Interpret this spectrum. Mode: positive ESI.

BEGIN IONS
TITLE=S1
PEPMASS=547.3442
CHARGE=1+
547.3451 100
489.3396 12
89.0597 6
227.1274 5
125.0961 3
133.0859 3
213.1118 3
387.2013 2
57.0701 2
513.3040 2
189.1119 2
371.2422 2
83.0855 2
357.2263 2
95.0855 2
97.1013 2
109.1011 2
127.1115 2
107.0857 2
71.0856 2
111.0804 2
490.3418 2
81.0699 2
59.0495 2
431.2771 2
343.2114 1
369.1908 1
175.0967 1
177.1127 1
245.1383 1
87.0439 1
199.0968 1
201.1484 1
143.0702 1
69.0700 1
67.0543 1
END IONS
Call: Ion C26H52NaO10+, likely [M+Na]+ of C26H52O10; structure open. This ion alone may not settle the call. (p = 0.85). Retention time: 396 s.
Fragment ions: 547.3451: precursor | 489.3396: C24H50NaO8+ loss of C2H2O2 | 245.1383: C12H21O5+ | 227.1274: C12H19O4+ | 213.1118: C11H17O4+ | 201.1484: C11H21O3+ | 199.0968: C10H15O4+ | 189.1119: C9H17O4+ | 177.1127: C8H17O4+ | 175.0967: C8H15O4+ | 143.0702: C7H11O3+ | 133.0859: C6H13O3+ | 127.1115: C8H15O+ | 125.0961: C8H13O+ | 111.0804: C7H11O+ | 109.1011: C8H13+ | 107.0857: C8H11+ | 97.1013: C7H13+ | 95.0855: C7H11+ | 89.0597: C4H9O2+ | 87.0439: C4H7O2+ | 83.0855: C6H11+ | 81.0699: C6H9+ | 71.0856: C5H11+ | 69.0700: C5H9+ | 67.0543: C5H7+ | 59.0495: C3H7O+ | 57.0701: C4H9+

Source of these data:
Source given for the study: built environment
Mass spectrometer: Q Exactive
This injection: material: linoleum surface swab; extract: 50% ethanol; setting: teaching building; method: C18 positive ESI Q Exactive Plus; surface location: Floor 4 floor under water fountain
Title: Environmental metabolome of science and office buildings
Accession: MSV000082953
